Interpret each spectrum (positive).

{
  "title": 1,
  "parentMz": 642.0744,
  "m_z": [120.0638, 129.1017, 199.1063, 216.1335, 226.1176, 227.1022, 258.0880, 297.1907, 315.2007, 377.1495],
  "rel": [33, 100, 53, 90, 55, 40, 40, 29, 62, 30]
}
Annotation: Low-mass fragments fit 120.0638 C4H10NO3+. Retention 3.6 min.

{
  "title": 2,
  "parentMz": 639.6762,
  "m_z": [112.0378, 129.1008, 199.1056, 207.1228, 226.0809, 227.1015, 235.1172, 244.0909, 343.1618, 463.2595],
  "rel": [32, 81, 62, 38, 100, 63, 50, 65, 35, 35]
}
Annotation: Not annotated. Retention 3.7 min.

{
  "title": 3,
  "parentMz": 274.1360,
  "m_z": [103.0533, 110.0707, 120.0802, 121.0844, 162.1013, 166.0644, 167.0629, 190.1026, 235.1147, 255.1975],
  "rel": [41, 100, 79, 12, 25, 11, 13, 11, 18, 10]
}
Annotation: Formula candidates: C15H20N3S+, score 0.58. The first would be C15H19N3S as [M+H]+. If C15H20N3S+: fragments: 167.0629 C8H11N2S+, 166.0644 C12H8N+, 162.1013 C9H12N3+, 120.0802 C8H10N+, 110.0707 C5H8N3+, 103.0533 C8H7+. Retention 4.0 min.

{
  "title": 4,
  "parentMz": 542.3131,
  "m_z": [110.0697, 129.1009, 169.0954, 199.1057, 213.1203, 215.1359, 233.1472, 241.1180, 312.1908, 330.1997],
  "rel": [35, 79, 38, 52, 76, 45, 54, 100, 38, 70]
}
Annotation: Best ion formula, uncertain: C25H44N5O8+. The call may need more than this one scan. Retention 4.1 min.
Peaks:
330.1997 = C15H28N3O5+
312.1908 = C15H26N3O4+
241.1180 = C11H17N2O4+
233.1472 = C10H21N2O4+
199.1057 = C9H15N2O3+
169.0954 = C8H13N2O2+
129.1009 = C6H13N2O+
110.0697 = C5H8N3+

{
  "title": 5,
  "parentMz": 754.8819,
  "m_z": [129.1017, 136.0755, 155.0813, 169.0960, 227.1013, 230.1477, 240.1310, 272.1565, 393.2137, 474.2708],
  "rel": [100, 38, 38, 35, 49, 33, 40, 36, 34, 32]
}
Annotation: Low-mass fragments fit 136.0755 C8H10NO+. Often a marker: 136.0755 (tyrosine immonium); isomers are possible. Retention 4.1 min.

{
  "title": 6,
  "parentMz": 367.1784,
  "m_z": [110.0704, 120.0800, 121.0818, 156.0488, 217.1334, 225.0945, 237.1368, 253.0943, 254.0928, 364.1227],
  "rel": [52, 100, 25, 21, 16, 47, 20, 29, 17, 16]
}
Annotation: Low-mass fragments fit 120.0800 C8H10N+. Often a marker: 120.0800 (phenylalanine immonium); isomers are possible. Retention 4.1 min.

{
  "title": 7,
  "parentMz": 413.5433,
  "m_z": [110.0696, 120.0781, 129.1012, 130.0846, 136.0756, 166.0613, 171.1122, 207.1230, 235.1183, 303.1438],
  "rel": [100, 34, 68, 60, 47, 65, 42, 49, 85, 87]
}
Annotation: Low-mass fragments fit 136.0756 C8H10NO+. Often a marker: 136.0756 (tyrosine immonium); isomers are possible. Retention 4.2 min.

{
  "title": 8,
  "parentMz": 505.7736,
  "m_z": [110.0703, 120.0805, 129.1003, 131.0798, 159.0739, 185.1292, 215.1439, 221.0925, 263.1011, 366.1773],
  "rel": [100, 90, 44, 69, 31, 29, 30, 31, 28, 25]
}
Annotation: Low-mass fragments fit 131.0798 C5H11N2O2+, 120.0805 C8H10N+. Often a marker: 120.0805 (phenylalanine immonium); isomers are possible. Retention 4.2 min.

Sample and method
Source: Homo sapiens
Acquired on: maXis
Sample: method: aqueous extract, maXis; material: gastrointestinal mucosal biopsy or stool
Project: Human dataset
